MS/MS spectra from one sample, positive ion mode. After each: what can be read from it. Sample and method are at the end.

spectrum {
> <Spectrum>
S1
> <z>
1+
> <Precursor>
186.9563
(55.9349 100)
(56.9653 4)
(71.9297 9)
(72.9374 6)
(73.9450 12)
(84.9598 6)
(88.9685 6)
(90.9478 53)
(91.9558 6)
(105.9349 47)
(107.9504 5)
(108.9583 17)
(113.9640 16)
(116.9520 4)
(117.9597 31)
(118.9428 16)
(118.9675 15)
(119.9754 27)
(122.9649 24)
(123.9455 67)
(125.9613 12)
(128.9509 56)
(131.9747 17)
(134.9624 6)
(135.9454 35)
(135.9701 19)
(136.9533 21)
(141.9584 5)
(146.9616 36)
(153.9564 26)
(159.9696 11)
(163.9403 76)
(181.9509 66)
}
Likely inorganic or metal-containing ion. Confidence 0.80. Eluted at 716 s.

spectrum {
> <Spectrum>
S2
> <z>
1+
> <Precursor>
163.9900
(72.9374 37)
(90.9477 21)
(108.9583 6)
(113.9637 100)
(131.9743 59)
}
Likely inorganic or metal-containing ion. Confidence 0.80. Eluted at 717 s.

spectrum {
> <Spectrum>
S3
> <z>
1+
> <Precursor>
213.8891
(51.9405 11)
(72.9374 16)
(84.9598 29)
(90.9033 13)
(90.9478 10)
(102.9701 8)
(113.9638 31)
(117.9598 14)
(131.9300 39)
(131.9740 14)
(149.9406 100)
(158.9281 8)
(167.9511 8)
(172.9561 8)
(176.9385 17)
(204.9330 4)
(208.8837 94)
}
Likely inorganic or metal-containing ion. Confidence 0.80. Eluted at 717 s.

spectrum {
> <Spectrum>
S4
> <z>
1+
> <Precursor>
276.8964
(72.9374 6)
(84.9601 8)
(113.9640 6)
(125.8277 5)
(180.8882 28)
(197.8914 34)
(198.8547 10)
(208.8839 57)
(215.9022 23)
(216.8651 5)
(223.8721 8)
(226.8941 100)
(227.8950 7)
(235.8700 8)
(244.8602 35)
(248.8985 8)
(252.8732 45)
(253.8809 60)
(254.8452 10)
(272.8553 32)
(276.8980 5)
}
Likely inorganic or metal-containing ion. Confidence 0.80. Eluted at 717 s.

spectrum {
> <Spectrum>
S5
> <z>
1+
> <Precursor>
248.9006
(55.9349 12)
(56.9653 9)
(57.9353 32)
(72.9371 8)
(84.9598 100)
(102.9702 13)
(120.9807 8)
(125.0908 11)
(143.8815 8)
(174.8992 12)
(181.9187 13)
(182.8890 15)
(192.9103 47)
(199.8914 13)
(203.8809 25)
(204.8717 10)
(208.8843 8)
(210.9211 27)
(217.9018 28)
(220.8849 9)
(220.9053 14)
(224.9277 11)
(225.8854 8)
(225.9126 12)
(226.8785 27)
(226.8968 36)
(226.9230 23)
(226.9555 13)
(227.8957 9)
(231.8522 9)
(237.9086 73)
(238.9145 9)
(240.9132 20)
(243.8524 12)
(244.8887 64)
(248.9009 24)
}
Likely inorganic or metal-containing ion. Confidence 0.80. Eluted at 717 s.

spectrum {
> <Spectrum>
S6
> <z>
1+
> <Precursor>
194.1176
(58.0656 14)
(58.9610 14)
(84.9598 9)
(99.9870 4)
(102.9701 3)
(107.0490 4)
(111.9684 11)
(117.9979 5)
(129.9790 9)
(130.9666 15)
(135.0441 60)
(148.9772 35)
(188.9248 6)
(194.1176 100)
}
Likely formula C11H16NO2 ([M]+, ion C11H16NO2+). Eluted at 718 s.

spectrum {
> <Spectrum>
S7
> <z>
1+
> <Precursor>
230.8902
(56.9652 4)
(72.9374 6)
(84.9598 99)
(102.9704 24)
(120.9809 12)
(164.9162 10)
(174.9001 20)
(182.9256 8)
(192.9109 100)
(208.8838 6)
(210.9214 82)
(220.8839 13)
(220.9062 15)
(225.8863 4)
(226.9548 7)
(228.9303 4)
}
Likely inorganic or metal-containing ion. Confidence 0.80. Eluted at 718 s.

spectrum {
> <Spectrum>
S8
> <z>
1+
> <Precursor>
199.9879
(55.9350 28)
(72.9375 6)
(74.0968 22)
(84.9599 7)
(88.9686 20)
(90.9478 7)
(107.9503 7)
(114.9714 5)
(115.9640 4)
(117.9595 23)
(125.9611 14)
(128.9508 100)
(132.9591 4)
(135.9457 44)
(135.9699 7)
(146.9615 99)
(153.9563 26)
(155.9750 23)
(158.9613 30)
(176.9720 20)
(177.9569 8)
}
Likely inorganic or metal-containing ion. Confidence 0.80. Eluted at 719 s.

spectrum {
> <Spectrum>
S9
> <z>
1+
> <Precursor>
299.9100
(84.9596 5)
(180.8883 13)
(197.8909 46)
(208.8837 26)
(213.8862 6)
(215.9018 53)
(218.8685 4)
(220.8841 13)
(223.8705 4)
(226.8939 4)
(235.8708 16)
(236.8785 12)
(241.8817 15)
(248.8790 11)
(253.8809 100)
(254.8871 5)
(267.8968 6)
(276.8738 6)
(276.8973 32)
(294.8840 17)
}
Likely inorganic or metal-containing ion. Confidence 0.80. Eluted at 719 s.

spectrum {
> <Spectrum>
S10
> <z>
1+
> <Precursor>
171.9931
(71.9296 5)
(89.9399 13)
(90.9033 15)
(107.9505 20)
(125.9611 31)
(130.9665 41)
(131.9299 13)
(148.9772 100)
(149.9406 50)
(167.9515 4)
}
Likely inorganic or metal-containing ion. Confidence 0.80. Eluted at 720 s.

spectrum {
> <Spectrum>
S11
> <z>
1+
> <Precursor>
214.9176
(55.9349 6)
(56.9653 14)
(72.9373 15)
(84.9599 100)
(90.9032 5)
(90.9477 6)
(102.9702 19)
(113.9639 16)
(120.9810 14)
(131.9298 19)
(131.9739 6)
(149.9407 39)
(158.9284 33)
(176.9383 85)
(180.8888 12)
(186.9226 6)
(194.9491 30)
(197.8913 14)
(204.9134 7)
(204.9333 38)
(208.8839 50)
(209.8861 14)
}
Likely inorganic or metal-containing ion. Confidence 0.80. Eluted at 720 s.

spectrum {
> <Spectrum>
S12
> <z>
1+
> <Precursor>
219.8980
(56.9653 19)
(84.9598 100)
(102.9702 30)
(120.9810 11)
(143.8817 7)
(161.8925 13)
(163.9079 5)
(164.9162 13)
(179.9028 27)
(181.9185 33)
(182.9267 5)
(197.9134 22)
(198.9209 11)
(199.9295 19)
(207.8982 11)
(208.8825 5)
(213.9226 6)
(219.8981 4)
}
Likely inorganic or metal-containing ion. Confidence 0.80. Eluted at 721 s.

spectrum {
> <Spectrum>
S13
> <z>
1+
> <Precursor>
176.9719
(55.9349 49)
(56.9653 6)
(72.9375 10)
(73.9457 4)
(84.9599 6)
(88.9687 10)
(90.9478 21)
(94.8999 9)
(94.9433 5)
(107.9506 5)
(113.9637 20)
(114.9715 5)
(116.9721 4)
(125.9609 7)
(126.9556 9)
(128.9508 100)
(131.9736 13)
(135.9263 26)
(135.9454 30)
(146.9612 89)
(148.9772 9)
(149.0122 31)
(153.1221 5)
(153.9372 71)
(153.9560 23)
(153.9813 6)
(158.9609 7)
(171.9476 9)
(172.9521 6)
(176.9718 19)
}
Likely inorganic or metal-containing ion. Confidence 0.80. Eluted at 722 s.

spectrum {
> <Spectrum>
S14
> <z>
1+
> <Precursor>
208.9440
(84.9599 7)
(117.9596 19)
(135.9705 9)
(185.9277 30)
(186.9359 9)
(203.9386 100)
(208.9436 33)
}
Likely inorganic or metal-containing ion. Confidence 0.80. Eluted at 723 s.

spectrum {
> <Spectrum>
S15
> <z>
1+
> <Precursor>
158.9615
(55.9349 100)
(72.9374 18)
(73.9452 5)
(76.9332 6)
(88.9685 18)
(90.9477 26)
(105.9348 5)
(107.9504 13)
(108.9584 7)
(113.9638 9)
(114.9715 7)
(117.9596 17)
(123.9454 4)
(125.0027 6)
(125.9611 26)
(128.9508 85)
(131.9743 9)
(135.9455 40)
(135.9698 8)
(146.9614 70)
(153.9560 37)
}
Likely inorganic or metal-containing ion. Confidence 0.80. Eluted at 726 s.

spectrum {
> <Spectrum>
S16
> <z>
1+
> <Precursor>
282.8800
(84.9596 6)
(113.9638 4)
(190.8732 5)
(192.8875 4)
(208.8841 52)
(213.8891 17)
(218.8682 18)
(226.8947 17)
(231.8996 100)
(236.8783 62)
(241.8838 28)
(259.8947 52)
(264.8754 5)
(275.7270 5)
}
Likely inorganic or metal-containing ion. Confidence 0.80. Eluted at 727 s.

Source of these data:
Organism or sample type: Mus musculus
Mass spectrometer: Q Exactive
This injection: extract: methanol-water (1:1); material: caecum; method: reverse phase C18, positive ESI, Q Exactive
Study: ABX 3D Mouse Plates 1-16
